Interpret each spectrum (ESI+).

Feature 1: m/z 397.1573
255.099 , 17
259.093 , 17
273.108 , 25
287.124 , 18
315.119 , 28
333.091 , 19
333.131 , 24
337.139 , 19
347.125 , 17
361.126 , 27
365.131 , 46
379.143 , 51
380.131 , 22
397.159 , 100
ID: Likely calcium adduct ion: CaC12H32NO9Na+. Confidence 0.69. RT 3.1 min.

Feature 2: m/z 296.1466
192.100 , 10 C11H14NO2+
218.079 , 11 C12H12NO3+
222.146 , 16 C13H20NO2+
246.074 , 9
246.110 , 12 C14H16NO3+
250.105 , 9 C13H16NO4+
250.141 , 16 C14H20NO3+
260.125 , 9 C15H18NO3+
264.083 , 13
264.119 , 9
278.099 , 28
278.135 , 24 C15H20NO4+
278.171 , 14
296.145 , 100 C15H22NO5+ precursor
ID: Ion formula C15H22NO5+; adduct and structure open. Confidence 1.00. RT 2.7 min.

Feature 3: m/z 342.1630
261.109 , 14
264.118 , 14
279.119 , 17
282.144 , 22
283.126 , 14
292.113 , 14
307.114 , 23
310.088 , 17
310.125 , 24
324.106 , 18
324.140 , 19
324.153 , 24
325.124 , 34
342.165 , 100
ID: Unassigned. RT 3.4 min.

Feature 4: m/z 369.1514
140.106 , 73
217.084 , 68 C13H13O3+
231.099 , 73 C14H15O3+
245.078 , 66
245.115 , 66 C15H17O3+
273.109 , 72 C16H17O4+
287.124 , 77 C17H19O4+
291.082 , 69 C15H15O6+
305.134 , 82
323.108 , 66
333.128 , 91
337.138 , 100
351.104 , 77
351.142 , 82
ID: C18H25O8+; most likely C18H24O8 as [M+H]+. No structure assigned. Confidence 0.84. RT 3.5 min.

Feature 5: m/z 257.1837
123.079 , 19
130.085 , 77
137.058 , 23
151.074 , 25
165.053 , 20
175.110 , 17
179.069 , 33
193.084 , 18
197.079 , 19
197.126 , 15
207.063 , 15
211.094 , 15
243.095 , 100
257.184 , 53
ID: Small ions: 130.085 C6H12NO2+, 123.079 C8H11O+. RT 3.0 min.

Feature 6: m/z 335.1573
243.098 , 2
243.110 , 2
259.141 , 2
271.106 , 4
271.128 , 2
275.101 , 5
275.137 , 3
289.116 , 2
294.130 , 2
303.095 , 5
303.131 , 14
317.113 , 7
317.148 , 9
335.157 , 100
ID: Ion formula C17H23N2O5+; adduct and structure open. RT 2.9 min.

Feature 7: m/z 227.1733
121.064 , 12 C8H9O+
123.079 , 7 C8H11O+
125.058 , 7 C7H9O2+
139.074 , 7 C8H11O2+
149.058 , 11
149.095 , 7 C10H13O+
151.074 , 20
153.053 , 9
167.068 , 21
181.084 , 11
195.063 , 10
209.115 , 7
209.163 , 100 C12H21N2O+
227.173 , 78 C12H23N2O2+ precursor
ID: Best ion formula, uncertain: C12H23N2O2+. Confidence 0.87. RT 3.4 min.

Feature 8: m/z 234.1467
133.087 , 1
152.069 , 2 C8H10NO2+
160.074 , 2 C10H10NO+
160.110 , 2 C11H14N+
174.089 , 3 C11H12NO+
174.126 , 2 C12H16N+
188.105 , 3 C12H14NO+
202.084 , 2
202.105 , 1
202.120 , 1 C13H16NO+
206.115 , 1 C12H16NO2+
216.100 , 8
216.136 , 2 C14H18NO+
234.146 , 100 C14H20NO2+ precursor
ID: Ion formula C14H20NO2+; adduct and structure open. Confidence 0.95. RT 2.6 min.

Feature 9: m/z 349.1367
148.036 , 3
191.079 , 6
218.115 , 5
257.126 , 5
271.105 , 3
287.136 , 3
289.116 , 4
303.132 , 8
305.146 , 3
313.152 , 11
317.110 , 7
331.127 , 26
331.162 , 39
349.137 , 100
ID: Ion formula C17H21N2O6+; adduct and structure open. RT 2.2 min.

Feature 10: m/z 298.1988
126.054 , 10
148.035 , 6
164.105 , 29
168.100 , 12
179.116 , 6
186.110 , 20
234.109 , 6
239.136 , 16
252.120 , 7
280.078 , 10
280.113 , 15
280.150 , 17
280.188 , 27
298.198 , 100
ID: Ion formula C16H28NO4+; adduct and structure open. RT 1.8 min.

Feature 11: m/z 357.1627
129.100 , 3 C6H13N2O+
251.099 , 3 C12H15N2O4+
282.118 , 8 C13H18N2O5+•
283.126 , 9 C13H19N2O5+
293.098 , 3 C15H17O6+
294.093 , 3 C14H16NO6+
297.141 , 10 C14H21N2O5+
310.112 , 10 C14H18N2O6+•
311.121 , 10 C14H19N2O6+
339.118 , 7
339.149 , 5
340.098 , 5
342.139 , 5 C15H22N2O7+•
357.161 , 100 C16H25N2O7+ precursor
ID: Best ion formula, uncertain: C16H25N2O7+. Confidence 0.55. RT 1.8 min.

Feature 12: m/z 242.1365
122.095 , 100 C8H12N+
136.074 , 10 C8H10NO+
150.090 , 13 C9H12NO+
164.069 , 15 C9H10NO2+
168.100 , 9 C9H14NO2+
182.079 , 31 C9H12NO3+
182.116 , 80 C10H16NO2+
192.063 , 15
196.095 , 9 C10H14NO3+
210.074 , 60
210.110 , 8 C11H16NO3+
224.089 , 16
224.162 , 6
242.136 , 79 C12H20NO4+ precursor
ID: C12H20NO4+; most likely C12H19NO4 as [M+H]+. No structure assigned. Confidence 0.83. RT 3.1 min.

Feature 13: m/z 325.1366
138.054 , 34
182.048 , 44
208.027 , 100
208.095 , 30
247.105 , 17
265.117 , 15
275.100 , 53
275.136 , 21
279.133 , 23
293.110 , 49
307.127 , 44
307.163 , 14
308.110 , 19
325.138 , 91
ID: Mass differences fit NH3 to 308.110, CH4O to 293.110, C2H4O2 to 265.117. Small ions: 138.054 C7H8NO2+. RT 3.0 min.

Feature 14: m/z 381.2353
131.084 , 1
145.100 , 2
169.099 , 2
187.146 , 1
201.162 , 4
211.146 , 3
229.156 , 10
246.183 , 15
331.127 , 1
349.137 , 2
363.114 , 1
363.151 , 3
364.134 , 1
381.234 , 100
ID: Small ions: 169.099 C13H13+, 145.100 C11H13+, 131.084 C10H11+. Formula candidates: C20H33N2O5+, score 0.14. RT 3.0 min.

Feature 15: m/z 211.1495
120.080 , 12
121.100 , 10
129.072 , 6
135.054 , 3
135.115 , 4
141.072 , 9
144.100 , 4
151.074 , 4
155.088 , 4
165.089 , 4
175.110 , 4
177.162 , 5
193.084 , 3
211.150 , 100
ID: Mass differences fit H2S to 177.162, C4H8 to 155.088. Small ions: 135.115 C10H15+, 121.100 C9H13+. RT 2.7 min.

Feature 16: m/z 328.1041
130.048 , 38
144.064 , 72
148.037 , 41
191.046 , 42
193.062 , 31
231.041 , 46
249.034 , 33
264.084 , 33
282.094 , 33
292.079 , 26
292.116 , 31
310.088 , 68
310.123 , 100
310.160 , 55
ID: Small ions: 144.064 C6H10NO3+, 130.048 C5H8NO3+. RT 1.8 min.

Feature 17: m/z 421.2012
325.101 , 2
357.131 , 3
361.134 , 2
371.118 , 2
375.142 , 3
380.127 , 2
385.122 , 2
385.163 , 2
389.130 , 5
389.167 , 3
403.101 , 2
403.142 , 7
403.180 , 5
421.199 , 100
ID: Best ion formula, uncertain: C17H34NaO10+. This ion alone may not settle the call. RT 3.5 min.

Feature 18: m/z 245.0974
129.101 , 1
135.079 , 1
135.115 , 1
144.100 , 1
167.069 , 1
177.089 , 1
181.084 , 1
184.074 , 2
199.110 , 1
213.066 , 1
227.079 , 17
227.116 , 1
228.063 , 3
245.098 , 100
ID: Small ions: 135.079 C9H11O+. RT 2.4 min.

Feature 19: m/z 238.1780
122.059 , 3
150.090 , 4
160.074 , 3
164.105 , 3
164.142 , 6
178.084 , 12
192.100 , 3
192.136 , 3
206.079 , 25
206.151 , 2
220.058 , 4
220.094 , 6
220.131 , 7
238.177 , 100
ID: Best ion formula, uncertain: C14H24NO2+. This spectrum alone may not be enough to confirm it. RT 2.8 min.

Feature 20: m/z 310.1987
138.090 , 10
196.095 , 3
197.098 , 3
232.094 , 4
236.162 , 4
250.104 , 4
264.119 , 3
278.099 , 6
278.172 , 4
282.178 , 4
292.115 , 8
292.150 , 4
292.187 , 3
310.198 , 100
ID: Best ion formula, uncertain: C17H28NO4+. RT 3.4 min.

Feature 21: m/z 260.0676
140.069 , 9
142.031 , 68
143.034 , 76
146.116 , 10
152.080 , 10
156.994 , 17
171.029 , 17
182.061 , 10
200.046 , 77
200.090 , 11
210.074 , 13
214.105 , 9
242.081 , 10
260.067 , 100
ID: Mass differences fit C2H4O2 to 200.046. Small ions: 152.080 C7H10N3O+, 140.069 C7H10NO2+. RT 2.9 min.

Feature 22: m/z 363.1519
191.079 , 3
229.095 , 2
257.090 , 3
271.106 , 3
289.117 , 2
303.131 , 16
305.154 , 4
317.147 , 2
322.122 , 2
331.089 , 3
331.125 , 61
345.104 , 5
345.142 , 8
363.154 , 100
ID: Mass differences fit H2O to 345.142, CH4O to 331.125, C2H4O2 to 303.131. RT 2.7 min.

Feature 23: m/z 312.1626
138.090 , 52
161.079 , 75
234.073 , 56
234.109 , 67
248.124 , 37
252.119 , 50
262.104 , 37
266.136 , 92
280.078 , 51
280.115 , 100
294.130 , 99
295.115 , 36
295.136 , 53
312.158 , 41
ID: Best ion formula, uncertain: C12H26NO8+. This spectrum alone may not be enough to confirm it. RT 3.7 min.

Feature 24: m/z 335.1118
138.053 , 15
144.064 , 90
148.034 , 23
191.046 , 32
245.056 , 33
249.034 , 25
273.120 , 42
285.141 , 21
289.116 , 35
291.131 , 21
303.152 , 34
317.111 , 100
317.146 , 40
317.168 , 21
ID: Small ions: 144.064 C6H10NO3+, 138.053 C7H8NO2+. RT 1.8 min.

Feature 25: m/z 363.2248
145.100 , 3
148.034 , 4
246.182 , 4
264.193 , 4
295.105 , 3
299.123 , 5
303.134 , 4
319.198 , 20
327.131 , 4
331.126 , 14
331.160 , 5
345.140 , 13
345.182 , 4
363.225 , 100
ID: Small ions: 145.100 C11H13+. RT 3.3 min.

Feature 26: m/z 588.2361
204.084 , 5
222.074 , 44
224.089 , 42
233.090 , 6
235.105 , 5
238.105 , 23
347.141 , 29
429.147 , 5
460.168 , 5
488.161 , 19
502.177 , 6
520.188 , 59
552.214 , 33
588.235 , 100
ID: Mass differences fit 2 H2O to 552.214. RT 1.7 min.

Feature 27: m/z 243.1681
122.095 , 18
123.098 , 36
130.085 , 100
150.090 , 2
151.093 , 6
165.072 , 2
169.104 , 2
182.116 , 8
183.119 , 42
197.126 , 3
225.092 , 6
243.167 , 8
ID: Small ions: 130.085 C6H12NO2+, 122.095 C8H12N+. RT 2.9 min.

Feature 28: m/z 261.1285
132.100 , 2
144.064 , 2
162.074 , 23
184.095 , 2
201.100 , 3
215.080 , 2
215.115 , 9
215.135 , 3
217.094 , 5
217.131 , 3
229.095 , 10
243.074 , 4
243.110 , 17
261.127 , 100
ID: Best ion formula, uncertain: C10H22NaO6+. This ion alone may not settle the call. RT 2.0 min.

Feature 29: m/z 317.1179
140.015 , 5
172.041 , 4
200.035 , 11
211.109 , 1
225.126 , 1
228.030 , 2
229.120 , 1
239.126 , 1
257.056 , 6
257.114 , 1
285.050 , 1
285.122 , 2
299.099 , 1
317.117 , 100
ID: No confident match or formula. RT 3.7 min.

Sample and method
Listed for the study as a whole: Synechococcus, environmental samples
MS platform: Orbitrap Fusion
Preparation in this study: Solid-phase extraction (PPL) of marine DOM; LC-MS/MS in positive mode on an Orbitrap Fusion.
Study design: Interlaboratory comparison of LC-MS analysis of marine dissolved organic matter and algal extracts. Samples include an algal extract, a marine DOM sample and dilutions of the algal extract in the marine DOM matrix, measured in positive mode.
Method: positive mode MS2, Orbitrap Fusion
Material: algal extract diluted in marine DOM
Data set: DOM Interlab-LCMS 2021 - lab20
Tags: DOM, Inter-Lab study
Accession: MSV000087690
